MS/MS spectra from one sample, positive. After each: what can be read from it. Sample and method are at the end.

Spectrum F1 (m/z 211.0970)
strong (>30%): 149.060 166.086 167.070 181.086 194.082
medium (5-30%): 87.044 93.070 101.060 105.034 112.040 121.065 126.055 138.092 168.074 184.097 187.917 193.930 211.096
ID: C11H15O4+; most likely C11H14O4 as [M+H]+. No structure assigned. Retention 0.8 min.
Peak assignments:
87.044 = C4H7O2+
93.070 = C7H9+
101.060 = C5H9O2+
105.034 = C7H5O+
121.065 = C8H9O+ loss of C3H6O3
149.060 = C9H9O2+ loss of C2H6O2
167.070 = C9H11O3+ loss of C2H4O
181.086 = C10H13O3+ loss of CH2O
211.096 = C11H15O4+ precursor

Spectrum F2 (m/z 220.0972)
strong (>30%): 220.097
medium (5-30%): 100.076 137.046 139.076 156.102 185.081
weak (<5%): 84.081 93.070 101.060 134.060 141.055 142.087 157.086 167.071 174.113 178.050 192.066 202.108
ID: The ion is C12H14NO3+. This scan alone may not settle the call. Retention 0.9 min.
Peak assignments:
84.081 = C5H10N+
93.070 = C7H9+
100.076 = C5H10NO+
101.060 = C5H9O2+
134.060 = C8H8NO+ loss of C4H6O2
139.076 = C8H11O2+ loss of C4H3NO
141.055 = C7H9O3+ loss of C5H5N
167.071 = C9H11O3+ loss of C3H3N
178.050 = C9H8NO3+ loss of C3H6
192.066 = C10H10NO3+ loss of C2H4
220.097 = C12H14NO3+ precursor

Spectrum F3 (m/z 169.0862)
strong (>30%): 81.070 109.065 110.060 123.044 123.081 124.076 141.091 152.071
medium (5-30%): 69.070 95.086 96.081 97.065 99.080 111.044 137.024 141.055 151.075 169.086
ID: C9H13O3+; most likely C9H12O3 as [M+H]+. No structure assigned. Retention 0.8 min.
Peak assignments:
69.070 = C5H9+
81.070 = C6H9+ loss of C3H4O3
95.086 = C7H11+ loss of C2H2O3
97.065 = C6H9O+ loss of C3H4O2
99.080 = C6H11O+ loss of C3H2O2
109.065 = C7H9O+ loss of C2H4O2
111.044 = C6H7O2+ loss of C3H6O
123.044 = C7H7O2+ loss of C2H6O
123.081 = C8H11O+ loss of CH2O2
141.055 = C7H9O3+ loss of C2H4
141.091 = C8H13O2+ loss of CO
151.075 = C9H11O2+ loss of H2O
169.086 = C9H13O3+ precursor

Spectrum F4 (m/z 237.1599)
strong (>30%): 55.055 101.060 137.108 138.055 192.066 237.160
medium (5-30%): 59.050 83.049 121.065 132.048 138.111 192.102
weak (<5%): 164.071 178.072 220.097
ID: Tentative composition C13H21N2O2+. Retention 0.8 min.
Peak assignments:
55.055 = C4H7+
59.050 = C3H7O+
83.049 = C5H7O+
101.060 = C5H9O2+
121.065 = C8H9O+
137.108 = C8H13N2+
138.055 = C7H8NO2+ loss of C6H13N
164.071 = C9H10NO2+ loss of C4H11N
192.102 = C11H14NO2+ loss of C2H7N
237.160 = C13H21N2O2+ precursor

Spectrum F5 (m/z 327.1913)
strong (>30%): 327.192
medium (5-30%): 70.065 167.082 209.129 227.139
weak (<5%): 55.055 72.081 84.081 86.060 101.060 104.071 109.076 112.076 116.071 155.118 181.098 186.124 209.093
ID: C16H27N2O5+; most likely C16H26N2O5 as [M+H]+. No structure assigned. Retention 0.9 min.
Candidates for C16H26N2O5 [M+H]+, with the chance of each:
CC(C)(C)OC(=O)N1CCCC(C(=O)N2CCCC2C(=O)O)C1: 0.43
other: 0.57
Peak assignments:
55.055 = C4H7+
70.065 = C4H8N+
72.081 = C4H10N+
84.081 = C5H10N+
86.060 = C4H8NO+
101.060 = C5H9O2+
104.071 = C4H10NO2+
109.076 = C6H9N2+
112.076 = C6H10NO+
116.071 = C5H10NO2+
155.118 = C8H15N2O+
167.082 = C8H11N2O2+
181.098 = C9H13N2O2+
209.093 = C10H13N2O3+
209.129 = C11H17N2O2+
227.139 = C11H19N2O3+
327.192 = C16H27N2O5+ precursor

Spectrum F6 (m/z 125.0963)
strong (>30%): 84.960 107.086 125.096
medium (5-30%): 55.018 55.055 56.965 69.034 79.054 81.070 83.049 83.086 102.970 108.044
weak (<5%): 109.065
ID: C8H13O+; most likely C8H12O as [M+H]+. No structure assigned. Retention 0.9 min.

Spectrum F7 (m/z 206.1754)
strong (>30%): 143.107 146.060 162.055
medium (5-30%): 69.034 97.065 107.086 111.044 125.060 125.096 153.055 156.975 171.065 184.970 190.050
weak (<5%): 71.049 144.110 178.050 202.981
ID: C10H24NO3+; most likely C10H20O3 as [M+NH4]+. No structure assigned. Some main peaks are unassigned, so the spectrum may be mixed. Retention 0.9 min.

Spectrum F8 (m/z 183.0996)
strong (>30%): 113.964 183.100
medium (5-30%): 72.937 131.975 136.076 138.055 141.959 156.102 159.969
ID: Likely inorganic or metal-containing ion. Retention 0.9 min.

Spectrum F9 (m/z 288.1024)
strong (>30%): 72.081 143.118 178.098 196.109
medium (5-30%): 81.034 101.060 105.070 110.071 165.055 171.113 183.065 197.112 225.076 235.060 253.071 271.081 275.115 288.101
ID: By mass alone: 171.113 C8H15N2O2+, 143.118 C7H15N2O+, 110.071 C5H8N3+, 105.070 C8H9+, 101.060 C5H9O2+, 81.034 C5H5O+, 72.081 C4H10N+. Retention 0.9 min.

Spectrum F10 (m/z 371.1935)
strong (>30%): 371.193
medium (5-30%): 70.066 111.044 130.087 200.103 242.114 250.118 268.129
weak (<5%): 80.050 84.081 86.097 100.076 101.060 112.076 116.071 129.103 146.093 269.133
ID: By mass alone: 146.093 C5H12N3O2+, 130.087 C6H12NO2+, 129.103 C6H13N2O+, 116.071 C5H10NO2+, 112.076 C6H10NO+, 111.044 C6H7O2+, 101.060 C5H9O2+, 100.076 C5H10NO+, 86.097 C5H12N+, 84.081 C5H10N+, 80.050 C5H6N+, 70.066 C4H8N+. Tentative formulas, best first: C16H27N4O6+ (97% of fragment height). Retention 0.8 min.

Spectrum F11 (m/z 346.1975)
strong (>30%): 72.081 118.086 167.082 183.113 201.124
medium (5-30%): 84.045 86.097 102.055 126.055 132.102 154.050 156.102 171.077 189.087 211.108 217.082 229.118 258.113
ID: [M+H]+ of C15H27N3O6; a weak lead is Glu-Val-Val, CC(C)C(NC(=O)C(NC(=O)C(N)CCC(=O)O)C(C)C)C(=O)O or something close to it. Likely class: Polypeptides. Retention 0.9 min.
Candidates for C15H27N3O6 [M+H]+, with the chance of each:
Glu-Val-Val, CC(C)C(NC(=O)C(NC(=O)C(N)CCC(=O)O)C(C)C)C(=O)O: 0.41
other: 0.59
Peak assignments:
72.081 = C4H10N+
84.045 = C4H6NO+
86.097 = C5H12N+
102.055 = C4H8NO2+
118.086 = C5H12NO2+
126.055 = C6H8NO2+
132.102 = C6H14NO2+
154.050 = C7H8NO3+
156.102 = C8H14NO2+
167.082 = C8H11N2O2+
171.077 = C7H11N2O3+
183.113 = C9H15N2O2+
189.087 = C7H13N2O4+
201.124 = C9H17N2O3+
211.108 = C10H15N2O3+
217.082 = C8H13N2O5+
229.118 = C10H17N2O4+

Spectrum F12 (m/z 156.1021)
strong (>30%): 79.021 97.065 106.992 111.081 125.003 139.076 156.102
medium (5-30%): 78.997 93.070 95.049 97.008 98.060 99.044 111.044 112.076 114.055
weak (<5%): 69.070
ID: The ion is C8H14NO2+. Retention 0.9 min.

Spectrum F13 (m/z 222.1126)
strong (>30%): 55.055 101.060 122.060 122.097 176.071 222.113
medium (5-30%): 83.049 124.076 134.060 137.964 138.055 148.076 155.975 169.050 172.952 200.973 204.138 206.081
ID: C12H16NO3+; most likely C12H15NO3 as [M+H]+. No structure assigned. Retention 0.9 min.
Peak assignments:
55.055 = C4H7+
83.049 = C5H7O+
101.060 = C5H9O2+
122.060 = C7H8NO+
122.097 = C8H12N+
124.076 = C7H10NO+ loss of C5H6O2
134.060 = C8H8NO+ loss of C4H8O2
138.055 = C7H8NO2+ loss of C5H8O
148.076 = C9H10NO+ loss of C3H6O2
176.071 = C10H10NO2+ loss of C2H6O
206.081 = C11H12NO3+ loss of CH4
222.113 = C12H16NO3+ precursor

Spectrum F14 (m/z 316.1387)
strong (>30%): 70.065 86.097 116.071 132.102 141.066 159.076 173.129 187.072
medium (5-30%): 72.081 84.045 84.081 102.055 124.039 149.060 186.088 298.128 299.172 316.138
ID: Tentative composition C14H22NO7+. This scan alone may not settle the call. Retention 0.9 min.
Peak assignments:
70.065 = C4H8N+
72.081 = C4H10N+
84.045 = C4H6NO+
84.081 = C5H10N+
86.097 = C5H12N+
102.055 = C4H8NO2+
116.071 = C5H10NO2+
124.039 = C6H6NO2+
132.102 = C6H14NO2+
149.060 = C9H9O2+
298.128 = C14H20NO6+ loss of H2O
316.138 = C14H22NO7+ precursor

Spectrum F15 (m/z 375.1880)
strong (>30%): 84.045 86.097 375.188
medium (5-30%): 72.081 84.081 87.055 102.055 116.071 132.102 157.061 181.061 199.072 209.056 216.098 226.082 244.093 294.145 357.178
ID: [M+H]+ of C15H26N4O7; a weak lead is Asn-Glu-Ile, CCC(C)C(NC(=O)C(CCC(=O)O)NC(=O)C(N)CC(N)=O)C(=O)O or something close to it. Likely class: Polypeptides. Retention 0.8 min.
Candidates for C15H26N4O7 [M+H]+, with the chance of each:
Asn-Glu-Ile, CCC(C)C(NC(=O)C(CCC(=O)O)NC(=O)C(N)CC(N)=O)C(=O)O: 0.34
Asn-Glu-Leu, CC(C)CC(NC(=O)C(CCC(=O)O)NC(=O)C(N)CC(N)=O)C(=O)O: 0.03
other: 0.63
Peak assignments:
72.081 = C4H10N+
84.045 = C4H6NO+
84.081 = C5H10N+
86.097 = C5H12N+
87.055 = C3H7N2O+
102.055 = C4H8NO2+
116.071 = C5H10NO2+
132.102 = C6H14NO2+
157.061 = C6H9N2O3+
181.061 = C8H9N2O3+
199.072 = C8H11N2O4+
216.098 = C8H14N3O4+
226.082 = C9H12N3O4+
244.093 = C9H14N3O5+
294.145 = C14H20N3O4+ loss of CH7NO3
357.178 = C15H25N4O6+ loss of H2O
375.188 = C15H27N4O7+ precursor
